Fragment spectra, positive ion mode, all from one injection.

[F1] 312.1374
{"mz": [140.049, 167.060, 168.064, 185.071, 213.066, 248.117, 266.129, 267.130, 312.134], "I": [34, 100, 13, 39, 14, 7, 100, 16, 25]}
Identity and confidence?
Tentatively CC(C)C(NC(=O)c1cc2c(cn1)[nH]c1ccccc12)C(=O)O (C17H17N3O3, [M+H]+). Confidence 0.56. It comes off at 6.8 min.
Candidates for C17H17N3O3 [M+H]+, with the chance of each: CC(C)C(NC(=O)c1cc2c(cn1)[nH]c1ccccc12)C(=O)O 0.56; CC(C)C(NC(=O)c1nccc2c1[nH]c1ccccc12)C(=O)O (in silico) 0.05; none of these 0.39
Assigned peaks: 312.134: precursor; 266.129: C16H16N3O+ (CH2O2 lost); 248.117: C16H14N3+ (CH2O2 + H2O lost); 213.066: C12H9N2O2+ (C5H9NO lost); 185.071: C11H9N2O+; 167.060: C11H7N2+; 140.049: C10H6N+

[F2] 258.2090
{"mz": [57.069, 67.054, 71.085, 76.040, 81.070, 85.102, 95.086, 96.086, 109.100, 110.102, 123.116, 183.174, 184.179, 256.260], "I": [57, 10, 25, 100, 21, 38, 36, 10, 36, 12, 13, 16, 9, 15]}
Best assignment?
[M+H]+ of C14H27NO3; probably N-Lauroylglycine, CCCCCCCCCCCC(=O)NCC(=O)O or a near isomer. Likely class: Carboxylic acids and derivatives. Confidence 0.86. It comes off at 7.8 min.
Candidates for C14H27NO3 [M+H]+, with the chance of each: N-Lauroylglycine, CCCCCCCCCCCC(=O)NCC(=O)O 0.86; none of these 0.14
Assigned peaks: 183.174: C12H23O+ (C2H5NO2 lost); 123.116: C9H15+; 109.100: C8H13+; 95.086: C7H11+; 85.102: C6H13+; 81.070: C6H9+; 76.040: C2H6NO2+; 71.085: C5H11+; 67.054: C5H7+; 57.069: C4H9+

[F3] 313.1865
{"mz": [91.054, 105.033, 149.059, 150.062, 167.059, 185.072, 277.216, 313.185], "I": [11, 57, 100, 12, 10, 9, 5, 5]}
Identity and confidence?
Ranked ion formulas (unconfirmed): C17H29O3S+, score 0.34. By mass alone: 91.054 C7H7+. It comes off at 7.6 min.

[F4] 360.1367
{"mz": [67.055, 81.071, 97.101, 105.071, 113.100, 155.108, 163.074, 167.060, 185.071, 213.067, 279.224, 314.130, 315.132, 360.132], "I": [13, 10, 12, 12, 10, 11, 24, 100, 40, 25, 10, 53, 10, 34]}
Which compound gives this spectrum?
Tentatively O=C(NC(Cc1ccccc1)C(=O)O)c1nccc2c1[nH]c1ccccc12 (C21H17N3O3, [M+H]+). Likely class: Carboxylic acids and derivatives. A better scan would help confirm this. Confidence 0.69. It comes off at 7.3 min.
Candidates for C21H17N3O3 [M+H]+, with the chance of each: O=C(NC(Cc1ccccc1)C(=O)O)c1nccc2c1[nH]c1ccccc12 0.69; O=C(NC(Cc1ccccc1)C(=O)O)c1cc2c(cn1)[nH]c1ccccc12 0.06; none of these 0.25
Assigned peaks: 360.132: precursor; 314.130: C20H16N3O+ (CH2O2 lost); 185.071: C11H9N2O+; 167.060: C11H7N2+; 163.074: C10H11O2+

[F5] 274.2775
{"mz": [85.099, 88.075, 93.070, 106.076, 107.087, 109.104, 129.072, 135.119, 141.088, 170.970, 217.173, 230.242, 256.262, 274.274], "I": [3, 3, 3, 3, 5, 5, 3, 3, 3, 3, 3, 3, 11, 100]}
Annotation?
Ion formula probably C16H36NO2+. It comes off at 7.0 min.

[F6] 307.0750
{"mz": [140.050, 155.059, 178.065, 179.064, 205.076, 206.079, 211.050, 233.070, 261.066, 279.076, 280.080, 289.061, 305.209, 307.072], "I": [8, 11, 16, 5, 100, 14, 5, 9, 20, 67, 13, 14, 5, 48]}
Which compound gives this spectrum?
C17H11N2O4+; most likely C17H10N2O4 as [M+H]+. No structure assigned. Confidence 0.81. It comes off at 6.3 min.
Candidates for C17H10N2O4 [M+H]+, with the chance of each: O=C(O)c1cc2c([nH]c3ccccc32)c(C(=O)c2ccco2)n1 (in silico) 0.09; 2,3-bis(furan-2-yl)quinoxaline-6-carboxylic acid, O=C(O)c1ccc2nc(-c3ccco3)c(-c3ccco3)nc2c1 0.04; none of these 0.87
Assigned peaks: 307.072: precursor; 289.061: C17H9N2O3+ (H2O lost); 279.076: C16H11N2O3+ (CO lost); 261.066: C16H9N2O2+ (CH2O2 lost); 233.070: C15H9N2O+ (C2H2O3 lost); 211.050: C12H7N2O2+ (C5H4O2 lost); 205.076: C14H9N2+; 178.065: C13H8N+; 155.059: C10H7N2+

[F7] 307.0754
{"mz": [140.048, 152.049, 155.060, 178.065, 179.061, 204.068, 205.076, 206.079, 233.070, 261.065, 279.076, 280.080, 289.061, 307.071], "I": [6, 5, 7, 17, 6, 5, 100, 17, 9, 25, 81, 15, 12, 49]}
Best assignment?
C17H11N2O4+; most likely C17H10N2O4 as [M+H]+. No structure assigned. Confidence 0.81. It comes off at 6.5 min.
Candidates for C17H10N2O4 [M+H]+, with the chance of each: O=C(O)c1cc2c([nH]c3ccccc32)c(C(=O)c2ccco2)n1 (in silico) 0.09; 2,3-bis(furan-2-yl)quinoxaline-6-carboxylic acid, O=C(O)c1ccc2nc(-c3ccco3)c(-c3ccco3)nc2c1 0.04; none of these 0.87
Assigned peaks: 307.071: precursor; 289.061: C17H9N2O3+ (H2O lost); 279.076: C16H11N2O3+ (CO lost); 261.065: C16H9N2O2+ (CH2O2 lost); 233.070: C15H9N2O+ (C2H2O3 lost); 205.076: C14H9N2+; 178.065: C13H8N+; 155.060: C10H7N2+; 152.049: C11H6N+; 140.048: C10H6N+

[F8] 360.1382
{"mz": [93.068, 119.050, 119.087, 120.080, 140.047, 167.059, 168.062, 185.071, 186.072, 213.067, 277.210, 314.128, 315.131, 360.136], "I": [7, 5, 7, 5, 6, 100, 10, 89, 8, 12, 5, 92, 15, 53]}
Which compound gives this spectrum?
Likely O=C(NC(Cc1ccccc1)C(=O)O)c1nccc2c1[nH]c1ccccc12 (C21H17N3O3, [M+H]+). Likely class: Carboxylic acids and derivatives. Confidence 0.70. It comes off at 7.4 min.
Candidates for C21H17N3O3 [M+H]+, with the chance of each: O=C(NC(Cc1ccccc1)C(=O)O)c1nccc2c1[nH]c1ccccc12 0.70; O=C(NC(Cc1ccccc1)C(=O)O)c1cc2c(cn1)[nH]c1ccccc12 0.06; none of these 0.24
Assigned peaks: 360.136: precursor; 314.128: C20H16N3O+ (CH2O2 lost); 185.071: C11H9N2O+; 167.059: C11H7N2+ (piece *c1nccc2c1[nH]c1ccccc12); 120.080: C8H10N+ phenylalanine immonium

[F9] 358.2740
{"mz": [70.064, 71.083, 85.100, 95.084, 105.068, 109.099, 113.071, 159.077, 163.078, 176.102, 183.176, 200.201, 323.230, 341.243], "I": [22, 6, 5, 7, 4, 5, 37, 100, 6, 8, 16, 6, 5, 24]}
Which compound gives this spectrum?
Tentatively Citrulline-C12:0, CCCCCCCCCCCC(=O)NC(CCCNC(N)=O)C(=O)O or a related isomer (C18H35N3O4, [M+H]+). The candidate was generated in silico. Likely class: Carboxylic acids and derivatives. Confidence 0.90. It comes off at 7.1 min.
Candidates for C18H35N3O4 [M+H]+, with the chance of each: Citrulline-C12:0, CCCCCCCCCCCC(=O)NC(CCCNC(N)=O)C(=O)O (in silico) 0.90; none of these 0.10
Assigned peaks: 341.243: C18H33N2O4+ (NH3 lost); 323.230: C18H31N2O3+ (H2O + NH3 lost); 200.201: C12H26NO+; 176.102: C6H14N3O3+; 159.077: C6H11N2O3+; 113.071: C5H9N2O+; 95.084: C7H11+; 85.100: C6H13+; 70.064: C4H8N+

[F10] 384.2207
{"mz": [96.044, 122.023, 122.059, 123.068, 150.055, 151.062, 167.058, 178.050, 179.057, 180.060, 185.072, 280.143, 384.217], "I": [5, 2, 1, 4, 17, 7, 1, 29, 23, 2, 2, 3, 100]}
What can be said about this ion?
Tentatively Chartarlactam E, CC1CCC2C(C)(C)C(=O)CCC2(C)C12Cc1c(O)cc3c(c1O2)CNC3=O or a related isomer (C23H29NO4, [M+H]+). Likely class: Isoindoles and derivatives. Confidence 0.50. It comes off at 6.4 min.
Candidates for C23H29NO4 [M+H]+, with the chance of each: Chartarlactam E, CC1CCC2C(C)(C)C(=O)CCC2(C)C12Cc1c(O)cc3c(c1O2)CNC3=O 0.14; CC1CCC2C(C)(C)C(=O)CCC23Oc2c(cc(O)c4c2CNC4=O)CC13C 0.08; CC1CCC2C(C)(C)C3OC3CC23Oc2c(c(O)cc4c2CNC4=O)CC13C 0.06; none of these 0.72
Assigned peaks: 384.217: precursor; 179.057: C9H9NO3+•; 178.050: C9H8NO3+; 151.062: C8H9NO2+•; 150.055: C8H8NO2+; 123.068: C7H9NO+•; 122.059: C7H8NO+; 122.023: C6H4NO2+; 96.044: C5H6NO+

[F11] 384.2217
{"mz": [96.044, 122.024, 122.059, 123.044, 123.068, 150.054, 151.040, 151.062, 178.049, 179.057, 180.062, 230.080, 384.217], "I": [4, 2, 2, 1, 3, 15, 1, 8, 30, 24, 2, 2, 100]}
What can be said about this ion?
Tentatively Chartarlactam E, CC1CCC2C(C)(C)C(=O)CCC2(C)C12Cc1c(O)cc3c(c1O2)CNC3=O or a related isomer (C23H29NO4, [M+H]+). Likely class: Isoindoles and derivatives. Confidence 0.51. It comes off at 6.4 min.
Candidates for C23H29NO4 [M+H]+, with the chance of each: Chartarlactam E, CC1CCC2C(C)(C)C(=O)CCC2(C)C12Cc1c(O)cc3c(c1O2)CNC3=O 0.14; CC1CCC2C(C)(C)C(=O)CCC23Oc2c(cc(O)c4c2CNC4=O)CC13C 0.08; CC1CCC2C(C)(C)C3OC3CC23Oc2c(c(O)cc4c2CNC4=O)CC13C 0.06; none of these 0.72
Assigned peaks: 384.217: precursor; 230.080: C13H12NO3+; 179.057: C9H9NO3+•; 178.049: C9H8NO3+; 151.062: C8H9NO2+•; 151.040: C8H7O3+; 150.054: C8H8NO2+; 123.068: C7H9NO+•; 123.044: C7H7O2+; 122.059: C7H8NO+; 122.024: C6H4NO2+; 96.044: C5H6NO+

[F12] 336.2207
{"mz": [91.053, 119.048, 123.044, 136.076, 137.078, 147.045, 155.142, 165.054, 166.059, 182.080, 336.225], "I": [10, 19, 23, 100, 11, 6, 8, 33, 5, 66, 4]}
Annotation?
Likely C10:0 N-Acyl Tyrosine, CCCCCCCCCC(=O)NC(Cc1ccc(O)cc1)C(=O)O (C19H29NO4, [M+H]+). Likely class: Carboxylic acids and derivatives. Confidence 0.75. It comes off at 6.7 min.
Candidates for C19H29NO4 [M+H]+, with the chance of each: C10:0 N-Acyl Tyrosine, CCCCCCCCCC(=O)NC(Cc1ccc(O)cc1)C(=O)O 0.75; none of these 0.25
Assigned peaks: 182.080: C9H12NO3+ (piece *NC(Cc1ccc(O)cc1)C(=O)O); 165.054: C9H9O3+ (piece *C(Cc1ccc(O)cc1)C(=O)O); 155.142: C10H19O+ (piece *C(=O)CCCCCCCCC); 136.076: C8H10NO+ tyrosine immonium; 123.044: C7H7O2+; 119.048: C8H7O+; 91.053: C7H7+ benzyl/tropylium

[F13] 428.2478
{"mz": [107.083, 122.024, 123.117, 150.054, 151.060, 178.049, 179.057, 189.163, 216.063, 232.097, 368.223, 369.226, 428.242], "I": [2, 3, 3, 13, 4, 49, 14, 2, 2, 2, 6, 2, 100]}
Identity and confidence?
Tentatively Stachybomycin E, CC(=O)OC1CCC2(C)C(CCC(C)C23Cc2c(O)cc4c(c2O3)CN=C4O)C1(C)C or a related isomer (C25H33NO5, [M+H]+). Confidence 0.63. It comes off at 7.9 min.
Assigned peaks: 428.242: precursor; 368.223: C23H30NO3+ (C2H4O2 lost); 232.097: C13H14NO3+; 189.163: C14H21+; 179.057: C9H9NO3+•; 178.049: C9H8NO3+; 150.054: C8H8NO2+; 123.117: C9H15+; 122.024: C6H4NO2+

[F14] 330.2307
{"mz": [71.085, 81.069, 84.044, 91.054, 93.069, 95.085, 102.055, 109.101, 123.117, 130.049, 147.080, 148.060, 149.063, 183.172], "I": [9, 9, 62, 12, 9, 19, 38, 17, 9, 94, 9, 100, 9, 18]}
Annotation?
[M+H]+ of C17H31NO5; probably glutamate dodecanoic acid, CCCCCCCCCCCC(=O)NC(CCC(=O)O)C(=O)O or a near isomer. Likely class: Carboxylic acids and derivatives. Confidence 0.87. It comes off at 7.2 min.
Candidates for C17H31NO5 [M+H]+, with the chance of each: glutamate dodecanoic acid, CCCCCCCCCCCC(=O)NC(CCC(=O)O)C(=O)O 0.87; none of these 0.13
Assigned peaks: 148.060: C5H10NO4+; 147.080: C10H11O+; 130.049: C5H8NO3+; 123.117: C9H15+; 109.101: C8H13+; 102.055: C4H8NO2+; 95.085: C7H11+; 93.069: C7H9+; 91.054: C7H7+; 84.044: C4H6NO+; 81.069: C6H9+; 71.085: C5H11+

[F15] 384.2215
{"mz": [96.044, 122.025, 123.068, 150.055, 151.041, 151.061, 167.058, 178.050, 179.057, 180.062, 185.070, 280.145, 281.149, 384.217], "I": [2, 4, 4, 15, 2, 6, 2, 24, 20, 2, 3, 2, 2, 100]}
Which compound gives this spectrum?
Tentatively Chartarlactam E, CC1CCC2C(C)(C)C(=O)CCC2(C)C12Cc1c(O)cc3c(c1O2)CNC3=O or a related isomer (C23H29NO4, [M+H]+). Likely class: Isoindoles and derivatives. Confidence 0.50. It comes off at 6.5 min.
Candidates for C23H29NO4 [M+H]+, with the chance of each: Chartarlactam E, CC1CCC2C(C)(C)C(=O)CCC2(C)C12Cc1c(O)cc3c(c1O2)CNC3=O 0.14; CC1CCC2C(C)(C)C(=O)CCC23Oc2c(cc(O)c4c2CNC4=O)CC13C 0.08; CC1CCC2C(C)(C)C3OC3CC23Oc2c(c(O)cc4c2CNC4=O)CC13C 0.06; none of these 0.72
Assigned peaks: 384.217: precursor; 179.057: C9H9NO3+•; 178.050: C9H8NO3+; 150.055: C8H8NO2+; 123.068: C7H9NO+•; 96.044: C5H6NO+

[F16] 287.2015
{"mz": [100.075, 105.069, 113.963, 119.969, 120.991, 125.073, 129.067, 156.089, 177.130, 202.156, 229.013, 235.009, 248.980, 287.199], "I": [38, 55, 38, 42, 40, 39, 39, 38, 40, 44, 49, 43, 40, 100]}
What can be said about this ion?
Ion formula C17H28NaO2+; adduct and structure open. Another ion of the same compound would help confirm this. Much of the strong signal is not assigned to this ion. It comes off at 7.9 min.

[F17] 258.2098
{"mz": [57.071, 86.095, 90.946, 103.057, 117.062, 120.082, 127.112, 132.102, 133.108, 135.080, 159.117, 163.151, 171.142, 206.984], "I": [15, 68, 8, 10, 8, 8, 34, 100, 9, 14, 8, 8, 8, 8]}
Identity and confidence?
C14H28NO3+; most likely C14H27NO3 as [M+H]+. No structure assigned. Likely class: Carboxylic acids and derivatives. Confidence 0.83. It comes off at 6.6 min.
Candidates for C14H27NO3 [M+H]+, with the chance of each: Leu-C8:0, CCCCCCCC(=O)NC(CC(C)C)C(=O)O 0.19; none of these 0.81
Assigned peaks: 159.117: C12H15+ (C2H13NO3 lost); 135.080: C9H11O+; 132.102: C6H14NO2+; 127.112: C8H15O+; 86.095: C5H12N+

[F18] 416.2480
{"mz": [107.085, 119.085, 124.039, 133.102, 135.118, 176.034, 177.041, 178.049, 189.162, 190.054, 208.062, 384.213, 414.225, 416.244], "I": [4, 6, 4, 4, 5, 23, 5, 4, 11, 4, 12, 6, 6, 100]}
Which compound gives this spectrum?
C24H34NO5+; most likely C24H33NO5 as [M+H]+. No structure assigned. Confidence 0.88. It comes off at 5.7 min.
Candidates for C24H33NO5 [M+H]+, with the chance of each: COC1NC(=O)c2cc(O)c3c(c21)OC1(C3)C(C)CCC2C(C)(C)C(O)CCC21C (in silico) 0.13; COC1NC(=O)c2cc(O)c3c(c21)OC12CCC(O)C(C)(C)C1CCC(C)C2(C)C3 0.05; none of these 0.82
Assigned peaks: 416.244: precursor; 178.049: C9H8NO3+; 177.041: C9H7NO3+•; 176.034: C9H6NO3+; 133.102: C10H13+; 124.039: C6H6NO2+; 119.085: C9H11+; 107.085: C8H11+

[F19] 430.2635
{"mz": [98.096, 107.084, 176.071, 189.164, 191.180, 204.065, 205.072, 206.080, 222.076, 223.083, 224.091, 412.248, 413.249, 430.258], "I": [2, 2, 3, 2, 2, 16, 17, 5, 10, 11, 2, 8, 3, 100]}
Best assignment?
[M+H]+ of C25H35NO5; probably Stachybotramide, CC1CCC2C(C)(C)C(O)CCC2(C)C12Cc1c(O)cc3c(c1O2)CN(CCO)C3=O or a near isomer. Confidence 0.83. It comes off at 5.8 min.
Candidates for C25H35NO5 [M+H]+, with the chance of each: Stachybotramide, CC1CCC2C(C)(C)C(O)CCC2(C)C12Cc1c(O)cc3c(c1O2)CN(CCO)C3=O 0.23; Stachybotrin, CC1CCC2C(C)(C)C(O)CCC2(C)C12Cc1c(O)cc(C3=NCCO3)c(CO)c1O2 0.08; Chartarlactam H, CC1CCC2C(C)(C)C(O)CCC2(C)C12Cc1c(O)cc3c(c1O2)C(=O)N(CCO)C3 0.05; Spirodihydrobenzofuranlactam II, CC1CCC2C(C)(C)C(O)CCC2(C)C12Cc1c(cc3c(c1O)CN(CCO)C3=O)O2 0.05; none of these 0.59
Assigned peaks: 430.258: precursor; 412.248: C25H34NO4+ (H2O lost); 224.091: C11H14NO4+; 223.083: C11H13NO4+•; 222.076: C11H12NO4+; 206.080: C11H12NO3+; 205.072: C11H11NO3+•; 204.065: C11H10NO3+; 191.180: C14H23+; 189.164: C14H21+; 176.071: C10H10NO2+; 98.096: C6H12N+

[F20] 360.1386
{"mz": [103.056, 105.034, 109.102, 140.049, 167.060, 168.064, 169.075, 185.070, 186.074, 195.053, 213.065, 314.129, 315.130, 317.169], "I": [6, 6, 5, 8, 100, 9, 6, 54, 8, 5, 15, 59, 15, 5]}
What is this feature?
Likely O=C(NC(Cc1ccccc1)C(=O)O)c1nccc2c1[nH]c1ccccc12 (C21H17N3O3, [M+H]+). Likely class: Carboxylic acids and derivatives. Confidence 0.71. It comes off at 7.3 min.
Candidates for C21H17N3O3 [M+H]+, with the chance of each: O=C(NC(Cc1ccccc1)C(=O)O)c1nccc2c1[nH]c1ccccc12 0.71; O=C(NC(Cc1ccccc1)C(=O)O)c1cc2c(cn1)[nH]c1ccccc12 0.06; none of these 0.23
Assigned peaks: 314.129: C20H16N3O+ (CH2O2 lost); 213.065: C12H9N2O2+; 185.070: C11H9N2O+; 169.075: C11H9N2+ (piece *c1nccc2c1[nH]c1ccccc12); 167.060: C11H7N2+ (piece *c1nccc2c1[nH]c1ccccc12); 140.049: C10H6N+; 105.034: C7H5O+

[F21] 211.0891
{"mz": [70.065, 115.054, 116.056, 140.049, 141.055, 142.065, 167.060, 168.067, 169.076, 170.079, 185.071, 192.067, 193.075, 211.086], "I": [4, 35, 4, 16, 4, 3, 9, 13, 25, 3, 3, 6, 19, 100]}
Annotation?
Tentatively 1-acetyl beta carboline, CC(=O)c1nccc2c1[nH]c1ccccc12 or a related isomer (C13H10N2O, [M+H]+). Confidence 0.57. It comes off at 6.2 min.
Candidates for C13H10N2O [M+H]+, with the chance of each: 1-acetyl beta carboline, CC(=O)c1nccc2c1[nH]c1ccccc12 0.47; 1-(1H-perimidin-2-yl)ethanone, CC(=O)C1=Nc2cccc3cccc(c23)N1 0.06; 1-(9H-pyrido[3,4-b]indol-4-yl)ethanone, CC(=O)c1cncc2[nH]c3ccccc3c12 0.03; none of these 0.44
Assigned peaks: 211.086: precursor; 193.075: C13H9N2+ (H2O lost); 192.067: C13H8N2+•; 185.071: C11H9N2O+ (C2H2 lost); 169.076: C11H9N2+ (C2H2O lost); 168.067: C11H8N2+•; 167.060: C11H7N2+ (C2H4O lost); 142.065: C10H8N+ (C3H3NO lost); 140.049: C10H6N+ (C3H5NO lost); 115.054: C9H7+ (C4H4N2O lost)

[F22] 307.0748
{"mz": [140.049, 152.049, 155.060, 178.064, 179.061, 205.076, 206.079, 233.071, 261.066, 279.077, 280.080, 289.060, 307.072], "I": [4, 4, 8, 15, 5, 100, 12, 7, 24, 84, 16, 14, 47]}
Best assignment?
C17H11N2O4+; most likely C17H10N2O4 as [M+H]+. No structure assigned. Confidence 0.81. It comes off at 6.4 min.
Candidates for C17H10N2O4 [M+H]+, with the chance of each: O=C(O)c1cc2c([nH]c3ccccc32)c(C(=O)c2ccco2)n1 (in silico) 0.09; 2,3-bis(furan-2-yl)quinoxaline-6-carboxylic acid, O=C(O)c1ccc2nc(-c3ccco3)c(-c3ccco3)nc2c1 0.04; none of these 0.87
Assigned peaks: 307.072: precursor; 289.060: C17H9N2O3+ (H2O lost); 279.077: C16H11N2O3+ (CO lost); 261.066: C16H9N2O2+ (CH2O2 lost); 233.071: C15H9N2O+ (C2H2O3 lost); 205.076: C14H9N2+; 179.061: C12H7N2+; 178.064: C13H8N+; 155.060: C10H7N2+; 152.049: C11H6N+; 140.049: C10H6N+

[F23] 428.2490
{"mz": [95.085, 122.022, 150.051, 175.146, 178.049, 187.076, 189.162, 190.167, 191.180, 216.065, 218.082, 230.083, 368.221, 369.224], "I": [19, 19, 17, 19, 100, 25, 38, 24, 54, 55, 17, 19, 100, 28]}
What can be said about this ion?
[M+H]+ of C25H33NO5; probably Stachybomycin E, CC(=O)OC1CCC2(C)C(CCC(C)C23Cc2c(O)cc4c(c2O3)CN=C4O)C1(C)C or a near isomer. Likely class: Isoindoles and derivatives. Confidence 0.75. It comes off at 7.8 min.
Assigned peaks: 368.221: C23H30NO3+ (C2H4O2 lost); 218.082: C12H12NO3+; 216.065: C12H10NO3+; 191.180: C14H23+; 189.162: C14H21+; 187.076: C12H11O2+; 178.049: C9H8NO3+; 122.022: C6H4NO2+; 95.085: C7H11+

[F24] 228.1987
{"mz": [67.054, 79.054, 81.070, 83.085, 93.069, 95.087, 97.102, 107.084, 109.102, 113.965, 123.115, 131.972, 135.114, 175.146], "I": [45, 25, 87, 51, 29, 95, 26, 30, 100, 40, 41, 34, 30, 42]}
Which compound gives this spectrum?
Ion formula C13H26NO2+; adduct and structure open. It comes off at 6.5 min.

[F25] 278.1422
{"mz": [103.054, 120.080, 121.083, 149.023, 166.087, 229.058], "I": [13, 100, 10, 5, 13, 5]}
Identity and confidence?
Ion formula probably C15H20NO4+. Likely class: Carboxylic acids and derivatives. Confidence 0.59. It comes off at 5.7 min.
Assigned peaks: 166.087: C9H12NO2+; 149.023: C8H5O3+; 120.080: C8H10N+; 103.054: C8H7+

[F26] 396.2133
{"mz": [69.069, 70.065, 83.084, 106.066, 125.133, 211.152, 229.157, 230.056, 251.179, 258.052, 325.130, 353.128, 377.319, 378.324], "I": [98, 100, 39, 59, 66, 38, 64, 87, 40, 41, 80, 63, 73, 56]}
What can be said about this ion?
By mass alone: 125.133 C9H17+, 83.084 C6H11+, 70.065 C4H8N+, 69.069 C5H9+. Possible markers: 70.065 (proline immonium). It comes off at 7.1 min.

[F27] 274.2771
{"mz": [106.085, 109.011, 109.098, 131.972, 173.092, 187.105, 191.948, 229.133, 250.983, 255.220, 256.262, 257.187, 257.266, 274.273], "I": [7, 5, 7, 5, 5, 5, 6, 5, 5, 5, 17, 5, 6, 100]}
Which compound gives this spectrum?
Ion formula probably C16H36NO2+. It comes off at 7.1 min.

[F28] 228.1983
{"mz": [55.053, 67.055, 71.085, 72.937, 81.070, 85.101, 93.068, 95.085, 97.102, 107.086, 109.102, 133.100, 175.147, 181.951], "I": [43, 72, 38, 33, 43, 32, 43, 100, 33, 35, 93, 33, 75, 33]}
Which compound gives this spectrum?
C13H26NO2+; most likely C13H22O2 as [M+NH4]+. No structure assigned. Confidence 0.84. It comes off at 6.4 min.
Assigned peaks: 175.147: C13H19+ (2 H2O + NH3 lost); 133.100: C10H13+ (C3H13NO2 lost); 109.102: C8H13+; 107.086: C8H11+; 97.102: C7H13+; 95.085: C7H11+; 85.101: C6H13+; 81.070: C6H9+; 71.085: C5H11+; 67.055: C5H7+; 55.053: C4H7+

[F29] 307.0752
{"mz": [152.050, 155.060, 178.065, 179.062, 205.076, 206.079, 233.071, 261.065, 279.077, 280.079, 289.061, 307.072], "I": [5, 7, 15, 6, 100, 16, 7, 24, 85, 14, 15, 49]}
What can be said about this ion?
C17H11N2O4+; most likely C17H10N2O4 as [M+H]+. No structure assigned. Confidence 0.81. It comes off at 6.4 min.
Candidates for C17H10N2O4 [M+H]+, with the chance of each: O=C(O)c1cc2c([nH]c3ccccc32)c(C(=O)c2ccco2)n1 (in silico) 0.09; 2,3-bis(furan-2-yl)quinoxaline-6-carboxylic acid, O=C(O)c1ccc2nc(-c3ccco3)c(-c3ccco3)nc2c1 0.04; none of these 0.87
Assigned peaks: 307.072: precursor; 289.061: C17H9N2O3+ (H2O lost); 279.077: C16H11N2O3+ (CO lost); 261.065: C16H9N2O2+ (CH2O2 lost); 233.071: C15H9N2O+ (C2H2O3 lost); 205.076: C14H9N2+; 178.065: C13H8N+; 155.060: C10H7N2+; 152.050: C11H6N+

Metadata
MS platform: Xevo G2 Q-Tof
Sample: run type: medium control
Study: Stachybotrys at
